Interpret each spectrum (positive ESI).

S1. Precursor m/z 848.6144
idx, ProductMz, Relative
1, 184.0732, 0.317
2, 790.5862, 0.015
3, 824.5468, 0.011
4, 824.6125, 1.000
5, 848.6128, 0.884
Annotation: Tentative composition C49H87NO8P+. This scan alone may not settle the call. Retention 7.1 min.

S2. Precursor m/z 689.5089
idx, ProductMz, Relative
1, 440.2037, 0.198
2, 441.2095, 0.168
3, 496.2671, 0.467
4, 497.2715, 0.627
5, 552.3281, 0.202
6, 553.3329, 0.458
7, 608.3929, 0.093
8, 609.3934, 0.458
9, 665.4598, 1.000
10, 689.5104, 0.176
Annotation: Tentative composition C43H70NaO5+. This ion alone may not settle the call. Much of the strong signal is not assigned to this ion. Retention 7.6 min.

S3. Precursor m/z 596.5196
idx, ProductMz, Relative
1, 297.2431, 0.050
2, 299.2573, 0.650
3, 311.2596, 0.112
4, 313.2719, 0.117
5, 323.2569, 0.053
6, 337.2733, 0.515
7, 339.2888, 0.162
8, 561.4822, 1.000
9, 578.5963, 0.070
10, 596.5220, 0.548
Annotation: Ion formula C36H70NO5+; adduct and structure open. Class: Glycerolipids. Confidence 1.00. Retention 7.3 min.
Peaks:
596.5220 = precursor
339.2888 = C21H39O3+
337.2733 = C21H37O3+
323.2569 = C20H35O3+
313.2719 = C19H37O3+
311.2596 = C19H35O3+
299.2573 = C18H35O3+
297.2431 = C18H33O3+

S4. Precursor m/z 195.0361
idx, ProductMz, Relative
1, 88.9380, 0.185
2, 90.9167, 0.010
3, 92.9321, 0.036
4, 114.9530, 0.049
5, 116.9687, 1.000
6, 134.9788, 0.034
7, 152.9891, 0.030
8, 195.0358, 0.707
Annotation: Reads as inorganic or metal-containing ion. Confidence 0.80. Retention 7.1 min.

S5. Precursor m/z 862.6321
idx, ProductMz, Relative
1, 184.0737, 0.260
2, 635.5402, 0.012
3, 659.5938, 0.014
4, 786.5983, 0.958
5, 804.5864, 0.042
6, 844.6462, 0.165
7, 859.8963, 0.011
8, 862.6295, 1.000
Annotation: Tentative composition C50H89NO8P+. Confidence 0.59. Retention 7.1 min.
Peaks:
862.6295 = precursor
804.5864 = C47H83NO7P+
786.5983 = C44H85NO8P+
184.0737 = C5H15NO4P+

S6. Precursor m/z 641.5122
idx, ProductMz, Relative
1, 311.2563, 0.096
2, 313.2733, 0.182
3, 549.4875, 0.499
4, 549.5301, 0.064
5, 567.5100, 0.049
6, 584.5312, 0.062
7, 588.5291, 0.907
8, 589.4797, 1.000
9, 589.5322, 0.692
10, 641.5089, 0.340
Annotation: Tentative composition C41H69O5+. Retention 7.5 min.
Peaks:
641.5089 = precursor
589.4797 = C37H65O5+
567.5100 = C39H67O2+
549.4875 = C35H65O4+
313.2733 = C19H37O3+
311.2563 = C19H35O3+

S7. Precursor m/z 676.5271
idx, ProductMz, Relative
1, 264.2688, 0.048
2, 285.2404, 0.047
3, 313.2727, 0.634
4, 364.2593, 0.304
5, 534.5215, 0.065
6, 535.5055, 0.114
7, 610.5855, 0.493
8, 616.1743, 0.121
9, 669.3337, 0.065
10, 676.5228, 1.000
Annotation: C37H75NO7P+; most likely C37H74NO7P as [M+H]+. No structure assigned. Confidence 0.90. Retention 7.1 min.
Peaks:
676.5228 = precursor
535.5055 = C35H67O3+
534.5215 = C35H68NO2+
364.2593 = C18H39NO4P+
313.2727 = C19H37O3+
264.2688 = C18H34N+

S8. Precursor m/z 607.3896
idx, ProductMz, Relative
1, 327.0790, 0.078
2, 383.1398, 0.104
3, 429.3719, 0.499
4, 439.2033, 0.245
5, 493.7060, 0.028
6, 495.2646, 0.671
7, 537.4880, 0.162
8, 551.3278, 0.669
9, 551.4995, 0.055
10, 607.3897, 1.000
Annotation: Tentative composition C38H56O4P+. Confidence 0.62. Retention 7.6 min.
Peaks:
607.3897 = precursor
551.3278 = C34H48O4P+
495.2646 = C30H40O4P+
439.2033 = C26H32O4P+
383.1398 = C22H24O4P+

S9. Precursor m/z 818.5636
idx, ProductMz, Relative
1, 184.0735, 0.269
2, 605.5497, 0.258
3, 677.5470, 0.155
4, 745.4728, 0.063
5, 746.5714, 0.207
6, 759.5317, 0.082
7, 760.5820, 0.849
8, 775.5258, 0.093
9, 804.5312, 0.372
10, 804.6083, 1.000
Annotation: Tentative composition C47H81NO8P+. This scan alone may not settle the call. Retention 7.4 min.

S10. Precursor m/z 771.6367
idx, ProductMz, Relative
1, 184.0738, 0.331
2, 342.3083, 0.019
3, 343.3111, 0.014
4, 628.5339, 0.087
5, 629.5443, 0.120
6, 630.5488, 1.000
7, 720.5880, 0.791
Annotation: Tentatively the lipid SM 39:2;O2 (C44H87N2O6P, [M+H]+). Confidence 0.52. Retention 7.0 min.
Peaks:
720.5880 = C43H81N2O4P+•
184.0738 = C5H15NO4P+

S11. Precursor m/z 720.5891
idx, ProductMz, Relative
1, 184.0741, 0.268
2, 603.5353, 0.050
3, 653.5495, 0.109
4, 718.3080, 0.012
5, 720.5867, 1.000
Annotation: C40H83NO7P+; most likely C40H82NO7P as [M+H]+. No structure assigned. Class: Glycerophospholipids. Confidence 0.89. Retention 7.0 min.
Peaks:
720.5867 = precursor
653.5495 = C36H78O7P+
603.5353 = C39H71O4+
184.0741 = C5H15NO4P+

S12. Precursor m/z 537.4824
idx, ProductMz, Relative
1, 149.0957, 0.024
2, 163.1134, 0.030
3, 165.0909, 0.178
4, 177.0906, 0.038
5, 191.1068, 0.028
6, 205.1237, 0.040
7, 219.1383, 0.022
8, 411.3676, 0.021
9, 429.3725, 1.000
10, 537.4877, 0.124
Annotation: Tentative composition C34H65O4+. This scan alone may not settle the call. Much of the strong signal is not assigned to this ion. Retention 7.6 min.

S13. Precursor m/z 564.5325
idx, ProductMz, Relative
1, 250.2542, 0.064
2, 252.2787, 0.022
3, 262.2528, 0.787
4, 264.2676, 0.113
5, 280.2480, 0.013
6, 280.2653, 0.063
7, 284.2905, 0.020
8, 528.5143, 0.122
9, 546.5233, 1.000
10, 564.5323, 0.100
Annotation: Tentatively the lipid Cer 36:2;O2 (C36H69NO3, [M+H]+). Confidence 0.58. Retention 7.0 min.
Peaks:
564.5323 = precursor
546.5233 = C36H68NO2+
528.5143 = C36H66NO+
280.2653 = C18H34NO+
264.2676 = C18H34N+
262.2528 = C18H32N+
250.2542 = C17H32N+

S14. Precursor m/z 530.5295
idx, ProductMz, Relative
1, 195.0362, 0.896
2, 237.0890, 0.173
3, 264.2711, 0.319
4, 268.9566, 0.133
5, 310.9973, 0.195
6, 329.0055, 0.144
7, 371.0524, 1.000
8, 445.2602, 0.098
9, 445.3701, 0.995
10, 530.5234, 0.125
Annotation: Tentative composition C36H68NO+. This scan alone may not settle the call. Much of the strong signal is not assigned to this ion. Retention 7.5 min.

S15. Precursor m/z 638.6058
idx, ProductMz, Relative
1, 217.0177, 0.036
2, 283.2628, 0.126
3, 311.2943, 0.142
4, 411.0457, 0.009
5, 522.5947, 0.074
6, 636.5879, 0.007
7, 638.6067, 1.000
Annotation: Tentative composition C40H80NO4+. This scan alone may not settle the call. Confidence 0.83. Retention 7.5 min.
Peaks:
638.6067 = precursor
522.5947 = C36H76N+
311.2943 = C20H39O2+
283.2628 = C18H35O2+

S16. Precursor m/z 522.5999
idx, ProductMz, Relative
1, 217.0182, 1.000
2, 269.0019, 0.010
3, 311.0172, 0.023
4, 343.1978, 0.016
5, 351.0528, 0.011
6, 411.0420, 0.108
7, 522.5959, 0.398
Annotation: Tentative composition C36H76N+. This scan alone may not settle the call. Much of the strong signal is not assigned to this ion. Retention 7.5 min.

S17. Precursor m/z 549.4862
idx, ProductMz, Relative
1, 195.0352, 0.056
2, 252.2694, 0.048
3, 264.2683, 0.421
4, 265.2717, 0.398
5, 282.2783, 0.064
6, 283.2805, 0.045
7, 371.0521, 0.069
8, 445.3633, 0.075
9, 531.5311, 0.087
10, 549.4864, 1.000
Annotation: Tentative composition C35H65O4+. This ion alone may not settle the call. Retention 7.5 min.

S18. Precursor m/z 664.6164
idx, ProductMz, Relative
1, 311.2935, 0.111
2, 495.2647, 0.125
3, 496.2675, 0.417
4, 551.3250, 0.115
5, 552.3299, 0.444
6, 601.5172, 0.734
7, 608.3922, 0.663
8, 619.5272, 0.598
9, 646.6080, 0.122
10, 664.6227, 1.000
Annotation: Tentative composition C42H82NO4+. Retention 7.7 min.

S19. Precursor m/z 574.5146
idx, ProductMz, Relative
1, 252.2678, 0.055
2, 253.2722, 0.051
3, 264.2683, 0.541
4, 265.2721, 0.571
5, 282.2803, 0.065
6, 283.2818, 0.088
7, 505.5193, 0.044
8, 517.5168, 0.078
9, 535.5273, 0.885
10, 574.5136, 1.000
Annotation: Ion formula C35H69NNaO3+; adduct and structure open. Retention 7.1 min.

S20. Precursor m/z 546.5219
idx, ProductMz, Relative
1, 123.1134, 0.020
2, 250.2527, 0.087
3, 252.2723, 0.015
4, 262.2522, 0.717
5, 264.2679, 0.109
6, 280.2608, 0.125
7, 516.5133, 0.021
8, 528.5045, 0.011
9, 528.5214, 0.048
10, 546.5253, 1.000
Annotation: Tentatively the lipid Cer 36:2;O2 (C36H69NO3, [M+H-H2O]+). Confidence 0.63. Retention 7.0 min.
Peaks:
546.5253 = precursor
264.2679 = C18H34N+
262.2522 = C18H32N+
250.2527 = C17H32N+

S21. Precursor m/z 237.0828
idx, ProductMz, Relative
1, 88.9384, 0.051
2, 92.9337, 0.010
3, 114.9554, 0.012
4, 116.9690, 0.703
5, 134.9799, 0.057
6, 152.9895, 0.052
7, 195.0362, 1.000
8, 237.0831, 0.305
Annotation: Reads as calcium adduct ion (CaC8H21O3S+). Confidence 0.93. Retention 7.4 min.

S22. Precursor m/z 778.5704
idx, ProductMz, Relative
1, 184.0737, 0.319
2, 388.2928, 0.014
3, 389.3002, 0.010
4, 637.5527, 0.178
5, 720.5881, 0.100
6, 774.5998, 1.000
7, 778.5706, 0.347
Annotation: Tentative composition C43H82NNaO7P+. This ion alone may not settle the call. Much of the strong signal is not assigned to this ion. Retention 7.0 min.

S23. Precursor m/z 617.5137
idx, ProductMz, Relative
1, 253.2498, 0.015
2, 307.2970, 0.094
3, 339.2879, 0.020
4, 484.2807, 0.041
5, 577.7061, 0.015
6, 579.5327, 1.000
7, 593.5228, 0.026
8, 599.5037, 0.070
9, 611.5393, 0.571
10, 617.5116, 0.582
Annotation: Reads as inorganic or metal-containing ion. Confidence 0.80. Retention 7.3 min.

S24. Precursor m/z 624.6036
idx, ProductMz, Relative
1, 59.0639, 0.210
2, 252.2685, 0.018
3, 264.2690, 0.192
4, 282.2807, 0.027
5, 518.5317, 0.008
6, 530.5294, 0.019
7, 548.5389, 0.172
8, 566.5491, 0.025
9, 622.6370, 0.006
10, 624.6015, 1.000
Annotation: Reads as inorganic or metal-containing ion. This scan alone may not settle the call. Confidence 0.78. Retention 7.4 min.

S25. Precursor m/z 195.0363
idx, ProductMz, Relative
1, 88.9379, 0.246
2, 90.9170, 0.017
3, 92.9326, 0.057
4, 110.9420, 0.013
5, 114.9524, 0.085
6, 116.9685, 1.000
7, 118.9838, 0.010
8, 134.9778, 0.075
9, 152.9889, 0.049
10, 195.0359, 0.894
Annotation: Reads as inorganic or metal-containing ion. Confidence 0.80. Retention 7.5 min.

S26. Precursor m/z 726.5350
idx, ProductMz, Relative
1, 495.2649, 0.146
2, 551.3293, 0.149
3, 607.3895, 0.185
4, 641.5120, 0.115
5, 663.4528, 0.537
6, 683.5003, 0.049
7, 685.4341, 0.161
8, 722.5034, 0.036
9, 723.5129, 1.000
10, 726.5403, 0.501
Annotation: Ion formula C39H78NNaO7P+; adduct and structure open. This ion alone may not settle the call. Retention 7.6 min.

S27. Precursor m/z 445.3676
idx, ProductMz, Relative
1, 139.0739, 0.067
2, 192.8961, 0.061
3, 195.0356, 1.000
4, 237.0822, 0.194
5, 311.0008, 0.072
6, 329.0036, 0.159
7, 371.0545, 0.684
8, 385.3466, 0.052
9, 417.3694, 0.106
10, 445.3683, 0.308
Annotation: Ion formula C29H49O3+; adduct and structure open. This scan alone may not settle the call. Much of the strong signal is not assigned to this ion. Retention 7.4 min.

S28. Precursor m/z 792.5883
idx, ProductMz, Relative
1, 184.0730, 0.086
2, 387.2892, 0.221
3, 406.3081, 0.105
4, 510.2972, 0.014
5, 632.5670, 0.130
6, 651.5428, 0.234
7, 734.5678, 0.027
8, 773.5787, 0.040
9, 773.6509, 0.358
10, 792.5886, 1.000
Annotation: Tentative composition C46H83NO7P+. Retention 7.5 min.

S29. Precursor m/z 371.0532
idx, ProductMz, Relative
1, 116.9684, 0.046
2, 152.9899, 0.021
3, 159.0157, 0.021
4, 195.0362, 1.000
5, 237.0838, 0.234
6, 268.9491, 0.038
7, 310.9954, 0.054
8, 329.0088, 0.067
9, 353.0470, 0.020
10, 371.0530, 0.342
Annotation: Formula candidates: C14H15N2O8S+ 0.55. The first would be C14H14N2O8S as [M+H]+. If C14H15N2O8S+: main product ions: 329.0088 C11H9N2O8S+, 310.9954 C11H7N2O7S+. Retention 7.4 min.

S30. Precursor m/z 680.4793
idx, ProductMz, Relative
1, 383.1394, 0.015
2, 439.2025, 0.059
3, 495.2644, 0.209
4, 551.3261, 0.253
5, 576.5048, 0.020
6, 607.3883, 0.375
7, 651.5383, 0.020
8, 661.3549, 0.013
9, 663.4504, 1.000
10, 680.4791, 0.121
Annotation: Likely Tris(2,4-di-tert-butylphenyl)phosphate, CC(C)(C)c1ccc(OP(=O)(Oc2ccc(C(C)(C)C)cc2C(C)(C)C)Oc2ccc(C(C)(C)C)cc2C(C)(C)C)c(C(C)(C)C)c1 (C42H63O4P, [M+NH4]+). Confidence 0.73. Retention 7.6 min.
Peaks:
680.4791 = precursor
663.4504 = C42H64O4P+
607.3883 = C38H56O4P+
551.3261 = C34H48O4P+
495.2644 = C30H40O4P+
439.2025 = C26H32O4P+
Chance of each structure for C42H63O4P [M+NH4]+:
Tris(2,4-di-tert-butylphenyl)phosphate, CC(C)(C)c1ccc(OP(=O)(Oc2ccc(C(C)(C)C)cc2C(C)(C)C)Oc2ccc(C(C)(C)C)cc2C(C)(C)C)c(C(C)(C)C)c1 (73%)
tris(3,5-ditert-butylphenyl) phosphate, CC(C)(C)c1cc(OP(=O)(Oc2cc(C(C)(C)C)cc(C(C)(C)C)c2)Oc2cc(C(C)(C)C)cc(C(C)(C)C)c2)cc(C(C)(C)C)c1 (4%)
none of these (23%)

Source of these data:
Organism or sample type: Rattus norvegicus
Preparation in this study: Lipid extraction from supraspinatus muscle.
Health: rotator cuff tear
Time: 60 days after surgery
Setting: left shoulder
Material: supraspinatus muscle
Dataset: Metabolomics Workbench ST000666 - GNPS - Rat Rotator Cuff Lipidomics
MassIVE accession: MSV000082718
